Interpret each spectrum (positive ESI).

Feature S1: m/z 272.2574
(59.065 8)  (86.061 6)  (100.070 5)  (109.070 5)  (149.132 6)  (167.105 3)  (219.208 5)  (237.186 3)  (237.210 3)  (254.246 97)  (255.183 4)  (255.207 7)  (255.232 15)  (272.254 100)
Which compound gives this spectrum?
Neutral losses: H2O to 254.246. Candidate ion formulas, none certain: C16H34NO2+ (54% of fragment height). If right, neutral C16H33NO2, [M+H]+. If C16H34NO2+: main product ions: 255.232 C16H31O2+, 254.246 C16H32NO+, 149.132 C11H17+, 86.061 C4H8NO+. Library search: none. RT 1.9 min.

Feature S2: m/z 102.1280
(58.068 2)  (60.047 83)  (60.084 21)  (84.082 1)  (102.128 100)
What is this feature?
Tentative composition C6H16N+. RT 2.3 min.

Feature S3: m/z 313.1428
(57.075 2)  (59.064 3)  (65.039 2)  (91.055 68)[C7H7+]  (91.090 2)  (110.066 2)  (127.091 1)  (149.022 100)[C8H5O3+]  (183.114 1)  (205.086 32)[C12H13O3+]  (212.122 5)  (239.078 7)  (253.207 3)  (254.115 2)  (255.160 2)  (271.937 5)  (295.188 3)  (295.197 6)  (295.220 1)  (313.144 50)[C19H21O4+ (precursor)]
Annotation?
[M+H]+ of C19H20O4; probably Benzyl butyl phthalate, CCCCOC(=O)c1ccccc1C(=O)OCc1ccccc1 or a near isomer. RT 2.3 min.
Candidates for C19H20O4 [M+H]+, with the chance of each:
Benzyl butyl phthalate, CCCCOC(=O)c1ccccc1C(=O)OCc1ccccc1, p=0.44
not listed, p=0.56

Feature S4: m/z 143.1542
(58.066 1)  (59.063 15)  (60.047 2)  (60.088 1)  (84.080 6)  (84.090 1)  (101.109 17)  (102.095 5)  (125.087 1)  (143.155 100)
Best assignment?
Tentative composition C8H19N2+. This ion alone may not settle the call. RT 2.4 min.

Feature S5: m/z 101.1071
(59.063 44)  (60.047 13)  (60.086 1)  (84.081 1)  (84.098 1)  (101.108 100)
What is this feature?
Composition C5H13N2+; not identified further. RT 2.4 min.

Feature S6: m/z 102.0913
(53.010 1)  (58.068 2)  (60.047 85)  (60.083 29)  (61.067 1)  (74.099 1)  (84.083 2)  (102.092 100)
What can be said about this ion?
Tentative composition C5H12NO+. RT 2.5 min.

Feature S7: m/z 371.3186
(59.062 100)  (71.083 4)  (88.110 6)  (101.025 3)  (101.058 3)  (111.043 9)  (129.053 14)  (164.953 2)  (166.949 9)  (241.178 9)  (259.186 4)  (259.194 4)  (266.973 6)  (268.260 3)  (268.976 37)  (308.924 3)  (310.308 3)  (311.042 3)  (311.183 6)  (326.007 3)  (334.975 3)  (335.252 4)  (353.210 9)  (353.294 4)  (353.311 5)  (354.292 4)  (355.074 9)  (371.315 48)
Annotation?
Tentative composition C22H43O4+. A better scan would help confirm this. RT 2.6 min.

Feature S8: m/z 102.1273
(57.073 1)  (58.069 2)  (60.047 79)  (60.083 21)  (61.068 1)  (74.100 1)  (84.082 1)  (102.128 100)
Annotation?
Tentative composition C6H16N+. RT 2.7 min.

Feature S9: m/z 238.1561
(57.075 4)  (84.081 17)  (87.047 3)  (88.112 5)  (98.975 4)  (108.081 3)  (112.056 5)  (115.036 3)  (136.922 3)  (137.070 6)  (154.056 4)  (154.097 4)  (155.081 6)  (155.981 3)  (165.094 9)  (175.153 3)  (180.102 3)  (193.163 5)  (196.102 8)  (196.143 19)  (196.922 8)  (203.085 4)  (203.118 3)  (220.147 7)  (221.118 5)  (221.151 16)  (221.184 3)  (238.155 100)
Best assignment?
Neutral losses: H2O to 220.147, H2O + NH3 to 203.118. Fragments with one fitting formula: 108.081 C7H10N+, 88.112 C5H14N+, 84.081 C5H10N+. Candidate ion formulas, none certain: C12H20N3O2+ (46% of fragment height). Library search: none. RT 2.7 min.

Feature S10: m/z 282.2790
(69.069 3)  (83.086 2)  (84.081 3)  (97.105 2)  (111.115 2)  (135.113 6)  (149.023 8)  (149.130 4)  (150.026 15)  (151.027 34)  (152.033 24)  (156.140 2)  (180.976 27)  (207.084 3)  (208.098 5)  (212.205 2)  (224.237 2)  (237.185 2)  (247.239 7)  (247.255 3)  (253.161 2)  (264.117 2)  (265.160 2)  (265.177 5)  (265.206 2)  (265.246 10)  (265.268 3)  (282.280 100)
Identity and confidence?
Tentative composition C18H36NO+. RT 2.7 min.

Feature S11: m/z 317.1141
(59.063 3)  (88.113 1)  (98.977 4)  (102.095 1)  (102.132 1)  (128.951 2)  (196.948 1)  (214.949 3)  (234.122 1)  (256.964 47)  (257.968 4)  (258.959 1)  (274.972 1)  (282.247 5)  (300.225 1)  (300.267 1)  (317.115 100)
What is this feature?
Tentative composition C16H22KO4+. This ion alone may not settle the call. RT 2.9 min.

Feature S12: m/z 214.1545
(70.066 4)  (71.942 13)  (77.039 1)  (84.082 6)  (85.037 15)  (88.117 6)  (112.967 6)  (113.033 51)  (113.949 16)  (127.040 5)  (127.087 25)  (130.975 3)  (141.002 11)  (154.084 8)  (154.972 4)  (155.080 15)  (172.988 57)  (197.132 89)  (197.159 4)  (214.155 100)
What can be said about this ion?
Tentative composition C10H20N3O2+. A better scan would help confirm this. RT 2.9 min.

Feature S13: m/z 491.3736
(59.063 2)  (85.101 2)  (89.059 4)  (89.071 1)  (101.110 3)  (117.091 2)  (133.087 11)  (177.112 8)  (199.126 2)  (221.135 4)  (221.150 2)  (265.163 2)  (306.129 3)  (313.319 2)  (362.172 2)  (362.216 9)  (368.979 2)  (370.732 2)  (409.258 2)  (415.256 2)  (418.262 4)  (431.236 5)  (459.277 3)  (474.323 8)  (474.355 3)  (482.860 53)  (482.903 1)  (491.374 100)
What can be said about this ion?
Tentative composition C28H52NaO5+. This spectrum alone may not be enough to confirm it. RT 2.9 min.

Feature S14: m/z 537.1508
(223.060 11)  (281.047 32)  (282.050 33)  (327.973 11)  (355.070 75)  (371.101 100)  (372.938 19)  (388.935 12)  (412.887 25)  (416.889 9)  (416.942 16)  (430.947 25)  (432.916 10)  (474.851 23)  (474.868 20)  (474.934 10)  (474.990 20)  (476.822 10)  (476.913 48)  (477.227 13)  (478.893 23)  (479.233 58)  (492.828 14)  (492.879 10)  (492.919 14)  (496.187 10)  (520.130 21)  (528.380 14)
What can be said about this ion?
Reads as siloxane background ion. A better scan would help confirm this. RT 3.1 min.

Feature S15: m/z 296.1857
(121.027 3)  (149.023 100)[C8H5O3+]  (205.086 19)  (279.158 24)[C16H23O4+]
Identity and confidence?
[M+NH4]+ of C16H22O4; probably Dibutyl phthalate, CCCCOC(=O)c1ccccc1C(=O)OCCCC or a near isomer. RT 3.2 min.
Candidates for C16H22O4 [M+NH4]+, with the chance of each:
Dibutyl phthalate, CCCCOC(=O)c1ccccc1C(=O)OCCCC, p=0.45
Diisobutyl phthalate, CC(C)COC(=O)c1ccccc1C(=O)OCC(C)C, p=0.03
not listed, p=0.52

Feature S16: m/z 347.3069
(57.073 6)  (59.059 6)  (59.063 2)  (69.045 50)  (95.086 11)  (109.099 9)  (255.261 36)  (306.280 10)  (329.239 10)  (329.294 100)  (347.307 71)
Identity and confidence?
Tentative composition C20H41O4+. The selected precursor is its M+2 isotope peak. RT 3.2 min.

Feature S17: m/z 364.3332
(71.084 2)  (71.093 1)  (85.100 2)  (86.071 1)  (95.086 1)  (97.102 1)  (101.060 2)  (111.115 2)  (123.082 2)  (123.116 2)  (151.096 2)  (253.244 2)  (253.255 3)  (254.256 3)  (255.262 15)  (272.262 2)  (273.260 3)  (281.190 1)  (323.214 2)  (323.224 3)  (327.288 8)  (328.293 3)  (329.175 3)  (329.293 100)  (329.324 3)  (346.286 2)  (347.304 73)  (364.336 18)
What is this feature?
Tentative composition C20H44NO4+. The selected precursor is its M+2 isotope peak. RT 3.2 min.

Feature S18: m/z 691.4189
(301.140 33)[C16H22NaO4+]  (301.165 3)  (413.264 100)[C24H38NaO4+]  (691.414 34)[C40H60NaO8+ (precursor)]
What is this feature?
Tentative composition C40H60NaO8+. A better scan would help confirm this. RT 3.2 min.

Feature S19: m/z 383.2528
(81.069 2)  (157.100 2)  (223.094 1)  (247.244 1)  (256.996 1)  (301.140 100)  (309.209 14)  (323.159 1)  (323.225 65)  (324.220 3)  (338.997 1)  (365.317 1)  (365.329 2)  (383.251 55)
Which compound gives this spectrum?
Tentative composition C20H40KO4+. This ion alone may not settle the call. RT 3.3 min.

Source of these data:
Run details: method: positive mode QTOF lipidomics; run type: standard; material: lipid standard mixture
Data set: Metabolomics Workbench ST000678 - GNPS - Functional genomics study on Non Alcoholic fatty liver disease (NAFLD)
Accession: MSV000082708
